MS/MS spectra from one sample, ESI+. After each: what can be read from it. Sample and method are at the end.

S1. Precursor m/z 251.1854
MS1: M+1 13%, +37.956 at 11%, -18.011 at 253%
59.0496:100.00 C3H7O+;
57.0338:12.21 C3H5O+;
82.9239:6.26;
85.0601:6.25;
120.1390:5.59;
134.1582:5.20;
168.1823:5.13;
113.0009:4.95
Annotation?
Tentatively Tetrapropylene glycol, CC(O)COC(C)COC(C)COC(C)CO (C12H26O5, [M+H]+). Class: Organooxygen compounds. Estimated probability 0.65. It comes off at 260 s. Energy setting: 35.
Ranked candidates for C12H26O5 [M+H]+: Tetrapropylene glycol, CC(O)COC(C)COC(C)COC(C)CO 0.65; CC(O)COC(C)COCC(C)OCC(C)O 0.05; CCC(O)OC(C)COCC(C)OC(O)CC 0.03; other 0.27

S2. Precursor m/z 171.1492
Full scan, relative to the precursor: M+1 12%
72.0448:100.00 C3H6NO+ loss of C6H13N;
171.1497:43.60 C9H19N2O+ (precursor);
55.0544:34.99 C4H7+;
89.0712:28.20 C3H9N2O+ loss of C6H10;
112.8962:25.76;
64.9376:17.32;
83.0858:15.83 C6H11+ loss of C3H8N2O;
67.9429:15.21;
114.1187:14.18;
115.9448:13.92
Identity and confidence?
Tentatively 3-Cyclohexyl-1,1-dimethylurea, CN(C)C(=O)NC1CCCCC1 (C9H18N2O, [M+H]+). Estimated probability 0.58. It comes off at 260 s. Energy setting: 35.
Ranked candidates for C9H18N2O [M+H]+: 3-Cyclohexyl-1,1-dimethylurea, CN(C)C(=O)NC1CCCCC1 0.58; N,N,4,4,6-pentamethyl-5,6-dihydro-1,3-oxazin-2-amine, CC1CC(C)(C)N=C(N(C)C)O1 0.05; other 0.37

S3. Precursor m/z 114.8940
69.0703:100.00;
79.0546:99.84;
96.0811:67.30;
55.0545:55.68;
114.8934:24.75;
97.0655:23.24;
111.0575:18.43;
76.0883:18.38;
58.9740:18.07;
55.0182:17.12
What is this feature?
Formula: undetermined. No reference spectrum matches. It comes off at 261 s. Energy setting: 35.

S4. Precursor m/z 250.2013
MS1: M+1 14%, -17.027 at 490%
57.0339:100.00 C3H5O+;
59.0495:38.79 C3H7O+;
157.1227:13.57 C9H17O2+ loss of C3H11NO2;
99.0808:10.86 C6H11O+;
196.9516:7.28;
64.9241:6.97;
109.9553:6.43
Annotation?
Best ion formula, uncertain: C12H28NO4+. Estimated probability 0.67. It comes off at 261 s. Energy setting: 35.
Ranked candidates for C12H24O4 [M+NH4]+: C=CCOCC(C)OCC(C)OCC(C)O 0.31; 2-[2-(2-prop-2-enoxypropoxy)propoxy]propan-1-ol, C=CCOC(C)COC(C)COC(C)CO 0.05; other 0.64

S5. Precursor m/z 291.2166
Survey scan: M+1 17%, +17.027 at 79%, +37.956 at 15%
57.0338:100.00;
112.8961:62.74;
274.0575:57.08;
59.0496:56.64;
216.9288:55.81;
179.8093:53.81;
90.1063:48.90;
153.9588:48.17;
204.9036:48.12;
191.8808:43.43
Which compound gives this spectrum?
Best ion formula, uncertain: C15H31O5+. Some main peaks are unassigned, so the spectrum may be mixed. It comes off at 261 s. Energy setting: 35.

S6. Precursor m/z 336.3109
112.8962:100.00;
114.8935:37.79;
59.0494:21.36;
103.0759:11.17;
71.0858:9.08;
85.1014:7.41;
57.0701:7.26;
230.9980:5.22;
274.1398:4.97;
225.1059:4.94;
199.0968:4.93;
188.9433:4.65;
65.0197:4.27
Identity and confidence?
Best ion formula, uncertain: C18H42NO4+. Some main peaks are unassigned, so the spectrum may be mixed. The spectrum may be mixed. It comes off at 261 s. Energy setting: 35.

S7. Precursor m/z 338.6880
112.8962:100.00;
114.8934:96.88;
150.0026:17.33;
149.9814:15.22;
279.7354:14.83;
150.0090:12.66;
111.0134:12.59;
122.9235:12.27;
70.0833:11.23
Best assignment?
Reads as inorganic or metal-containing ion. This scan alone may not settle the call. Estimated probability 0.78. It comes off at 261 s. Energy setting: 35.

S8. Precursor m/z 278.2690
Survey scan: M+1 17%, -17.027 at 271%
59.0495:100.00 C3H7O+;
103.0759:69.92 C5H11O2+;
71.0860:32.01 C5H11+;
57.0703:28.91 C4H9+;
85.1017:26.00 C6H13+;
121.0863:10.49 C5H13O3+;
219.0580:6.84;
149.0236:4.70;
201.0473:4.10;
208.0614:3.16
Identity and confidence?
[M+NH4]+ of C15H32O3; a weak lead is 1-[2-(2-methoxyethoxy)ethoxy]decane, CCCCCCCCCCOCCOCCOC or something close to it. Class: Organooxygen compounds. Estimated probability 0.52. It comes off at 262 s. Energy setting: 35.
Ranked candidates for C15H32O3 [M+NH4]+: 1-[2-(2-methoxyethoxy)ethoxy]decane, CCCCCCCCCCOCCOCCOC 0.52; 2-(1-decoxypropan-2-yloxy)ethanol, CCCCCCCCCCOCC(C)OCCO 0.04; other 0.44

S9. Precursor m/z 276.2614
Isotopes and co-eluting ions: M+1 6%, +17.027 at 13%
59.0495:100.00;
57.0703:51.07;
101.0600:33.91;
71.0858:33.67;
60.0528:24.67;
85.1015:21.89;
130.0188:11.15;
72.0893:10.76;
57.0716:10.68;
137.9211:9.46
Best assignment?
Likely formula C16H34O3 ([M+H]+, ion C16H35O3+). What was isolated is the M+1 isotope of that ion. Estimated probability 0.92. It comes off at 262 s. Energy setting: 35.

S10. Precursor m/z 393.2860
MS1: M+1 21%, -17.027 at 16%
376.2609:100.00 C21H34N3O3+ loss of NH3;
112.8962:23.27;
302.1878:8.10;
57.0701:7.86 C4H9+;
189.8914:4.35;
204.2030:4.26;
204.9303:4.05;
158.9543:4.01;
137.1534:3.99;
275.1764:3.93;
128.0099:3.74;
363.8092:3.74;
263.2405:3.71;
380.8546:3.71;
64.0886:3.68;
129.1428:3.60;
83.9760:3.55;
89.0464:3.48
Annotation?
Tentatively CC(C)(C)C(=O)Nc1cc(NC(=O)C(C)(C)C)cc(NC(=O)C(C)(C)C)c1 (C21H33N3O3, [M+NH4]+). Class: Benzene and substituted derivatives. This scan alone may not settle the call. Estimated probability 0.61. It comes off at 262 s. Energy setting: 35.
Ranked candidates for C21H33N3O3 [M+NH4]+: CC(C)(C)C(=O)Nc1cc(NC(=O)C(C)(C)C)cc(NC(=O)C(C)(C)C)c1 0.61; N-[3,5-bis(2-methylbutanoylamino)phenyl]-2-methylbutanamide, CCC(C)C(=O)Nc1cc(NC(=O)C(C)CC)cc(NC(=O)C(C)CC)c1 0.04; other 0.35

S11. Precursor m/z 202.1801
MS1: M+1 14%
202.1811:100.00 C11H24NO2+ (precursor);
102.0919:75.59 C5H12NO+;
62.0604:32.64 C2H8NO+;
142.1230:24.94 C8H16NO+ loss of C3H8O;
85.0651:11.89 C5H9O+;
102.0552:11.53 C4H8NO2+;
92.0760:7.68;
121.8335:6.19;
173.1734:5.77
Which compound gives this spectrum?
Likely 4-Hydroxy-1-(2-hydroxyethyl)-2,2,6,6-tetramethylpiperidine, CC1(C)CC(O)CC(C)(C)N1CCO (C11H23NO2, [M+H]+). Class: Piperidines. Estimated probability 0.75. It comes off at 263 s. Energy setting: 35.
Ranked candidates for C11H23NO2 [M+H]+: 4-Hydroxy-1-(2-hydroxyethyl)-2,2,6,6-tetramethylpiperidine, CC1(C)CC(O)CC(C)(C)N1CCO 0.75; 1-(2-hydroxyethyl)-2,2,5,6-tetramethylpiperidin-4-ol, CC1C(O)CC(C)(C)N(CCO)C1C 0.04; 1-(2-hydroxyethyl)-2,2,5,5-tetramethylpiperidin-4-ol, CC1(C)CN(CCO)C(C)(C)CC1O 0.04; other 0.17

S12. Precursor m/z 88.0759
60.0448:100.00 C2H6NO+ loss of C2H4;
88.0760:47.09 C4H10NO+ (precursor);
62.9987:18.60;
75.8871:17.47
Which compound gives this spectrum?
Likely formula C4H9NO ([M+H]+, ion C4H10NO+). Estimated probability 0.85. It comes off at 263 s. Energy setting: 35.
Ranked candidates for C4H9NO [M+H]+: N-ethylacetamide, CCNC(C)=O 0.30; Butyramide, CCCC(N)=O 0.09; other 0.61

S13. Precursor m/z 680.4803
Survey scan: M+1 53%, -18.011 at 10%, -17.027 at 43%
495.2685:100.00 C30H40O4P+;
663.4568:75.78 C42H64O4P+ loss of NH3;
607.3956:63.67 C38H56O4P+ loss of C4H11N;
551.3301:59.03 C34H48O4P+;
383.1422:43.14 C22H24O4P+;
439.2032:42.33;
149.9907:27.37;
149.9978:24.40;
149.9692:20.94;
149.9765:20.89;
571.5382:19.21;
264.1164:19.01;
160.8145:18.48;
150.0049:17.85
What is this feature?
[M+NH4]+ of C42H63O4P; probably Tris(2,4-di-tert-butylphenyl)phosphate, CC(C)(C)c1ccc(OP(=O)(Oc2ccc(C(C)(C)C)cc2C(C)(C)C)Oc2ccc(C(C)(C)C)cc2C(C)(C)C)c(C(C)(C)C)c1 or a near isomer. Class: Organic phosphoric acids and derivatives. Estimated probability 0.73. It comes off at 263 s. Energy setting: 35.
Ranked candidates for C42H63O4P [M+NH4]+: Tris(2,4-di-tert-butylphenyl)phosphate, CC(C)(C)c1ccc(OP(=O)(Oc2ccc(C(C)(C)C)cc2C(C)(C)C)Oc2ccc(C(C)(C)C)cc2C(C)(C)C)c(C(C)(C)C)c1 0.34; tris(3,5-ditert-butylphenyl) phosphate, CC(C)(C)c1cc(OP(=O)(Oc2cc(C(C)(C)C)cc(C(C)(C)C)c2)Oc2cc(C(C)(C)C)cc(C(C)(C)C)c2)cc(C(C)(C)C)c1 0.04; other 0.62

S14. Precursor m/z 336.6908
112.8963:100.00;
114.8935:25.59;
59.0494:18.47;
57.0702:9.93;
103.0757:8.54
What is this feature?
Reads as inorganic or metal-containing ion. Estimated probability 0.80. It comes off at 263 s. Energy setting: 35.

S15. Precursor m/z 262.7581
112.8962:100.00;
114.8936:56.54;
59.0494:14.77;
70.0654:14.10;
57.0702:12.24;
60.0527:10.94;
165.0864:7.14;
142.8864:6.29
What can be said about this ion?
Formula: undetermined. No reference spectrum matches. The spectrum may be mixed. It comes off at 264 s. Energy setting: 35.

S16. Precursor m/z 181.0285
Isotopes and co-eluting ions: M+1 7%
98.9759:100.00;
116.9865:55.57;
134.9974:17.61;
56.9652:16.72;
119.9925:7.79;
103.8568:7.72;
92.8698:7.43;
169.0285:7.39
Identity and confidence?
Reads as inorganic or metal-containing ion. Estimated probability 0.80. It comes off at 264 s. Energy setting: 35.

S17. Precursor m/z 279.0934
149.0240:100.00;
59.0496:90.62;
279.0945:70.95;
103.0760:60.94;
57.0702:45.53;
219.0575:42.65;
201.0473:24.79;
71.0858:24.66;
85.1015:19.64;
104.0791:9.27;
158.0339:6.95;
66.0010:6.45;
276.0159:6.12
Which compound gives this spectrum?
Best ion formula, uncertain: C18H16OP+. The spectrum may be mixed. It comes off at 264 s. Energy setting: 35.

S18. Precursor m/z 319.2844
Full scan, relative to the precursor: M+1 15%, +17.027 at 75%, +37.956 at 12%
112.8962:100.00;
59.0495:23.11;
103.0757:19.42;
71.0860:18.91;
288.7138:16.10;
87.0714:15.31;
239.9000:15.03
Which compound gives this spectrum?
Formula: undetermined. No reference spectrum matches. It comes off at 264 s. Energy setting: 35.

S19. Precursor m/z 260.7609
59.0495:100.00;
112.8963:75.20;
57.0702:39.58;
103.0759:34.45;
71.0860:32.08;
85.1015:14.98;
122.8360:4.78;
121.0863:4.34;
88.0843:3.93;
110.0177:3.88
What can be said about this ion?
Formula: undetermined. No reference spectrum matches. The spectrum may be mixed. It comes off at 264 s. Energy setting: 35.

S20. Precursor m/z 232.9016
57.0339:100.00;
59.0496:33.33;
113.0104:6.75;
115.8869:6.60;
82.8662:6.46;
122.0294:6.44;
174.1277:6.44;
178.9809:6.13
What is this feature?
Formula: undetermined. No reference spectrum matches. The spectrum may be mixed. It comes off at 264 s. Energy setting: 35.

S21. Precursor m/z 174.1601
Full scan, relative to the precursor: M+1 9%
100.0762:100.00 C5H10NO+ loss of C3H10N2;
174.1604:29.03 C8H20N3O+ (precursor);
157.1337:13.62 C8H17N2O+ loss of NH3;
149.9808:12.26;
149.9739:12.01;
149.9603:11.88;
111.1204:11.58;
107.0607:10.30;
149.0993:9.86;
130.9793:9.84
What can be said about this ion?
Likely formula C8H19N3O ([M+H]+, ion C8H20N3O+). This scan alone may not settle the call. Estimated probability 0.83. It comes off at 265 s. Energy setting: 35.

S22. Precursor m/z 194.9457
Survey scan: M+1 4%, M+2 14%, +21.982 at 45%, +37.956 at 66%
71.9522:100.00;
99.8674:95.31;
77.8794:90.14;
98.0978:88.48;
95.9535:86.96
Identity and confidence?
Reads as inorganic or metal-containing ion. Estimated probability 0.65. It comes off at 265 s. Energy setting: 35.

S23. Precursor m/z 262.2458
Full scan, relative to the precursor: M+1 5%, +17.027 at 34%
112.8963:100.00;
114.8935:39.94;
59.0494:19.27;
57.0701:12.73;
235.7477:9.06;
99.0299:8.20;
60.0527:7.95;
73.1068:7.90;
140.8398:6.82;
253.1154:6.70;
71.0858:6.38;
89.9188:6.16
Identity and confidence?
Ion formula C15H33O3+; adduct and structure open. What was isolated is the M+1 isotope of that ion. It comes off at 266 s. Energy setting: 35.

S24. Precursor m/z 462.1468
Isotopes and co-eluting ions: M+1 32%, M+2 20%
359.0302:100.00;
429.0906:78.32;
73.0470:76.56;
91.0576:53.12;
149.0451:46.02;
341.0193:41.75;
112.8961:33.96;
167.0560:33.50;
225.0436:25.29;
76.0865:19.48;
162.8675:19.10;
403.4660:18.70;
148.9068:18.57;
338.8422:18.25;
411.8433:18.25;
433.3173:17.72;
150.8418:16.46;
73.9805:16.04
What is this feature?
Reads as siloxane background ion. Estimated probability 0.95. It comes off at 266 s. Energy setting: 35.

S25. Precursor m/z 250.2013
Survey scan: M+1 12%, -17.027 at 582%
57.0338:100.00 C3H5O+;
59.0496:47.05 C3H7O+;
99.0811:10.40 C6H11O+;
223.0136:6.54;
137.8656:6.40;
233.2411:6.38;
68.9080:6.30;
85.8678:6.03
Identity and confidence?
Best ion formula, uncertain: C12H28NO4+. Estimated probability 0.67. It comes off at 266 s. Energy setting: 35.
Ranked candidates for C12H24O4 [M+NH4]+: C=CCOCC(C)OCC(C)OCC(C)O 0.31; 2-[2-(2-prop-2-enoxypropoxy)propoxy]propan-1-ol, C=CCOC(C)COC(C)COC(C)CO 0.05; other 0.64

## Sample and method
Sample origin: Vibrio cholerae
Mass spectrometer: Thermo Fusion Orbitrap
Method: hilic pos
Material: bacterial cells
Strain: N16961 background
Sample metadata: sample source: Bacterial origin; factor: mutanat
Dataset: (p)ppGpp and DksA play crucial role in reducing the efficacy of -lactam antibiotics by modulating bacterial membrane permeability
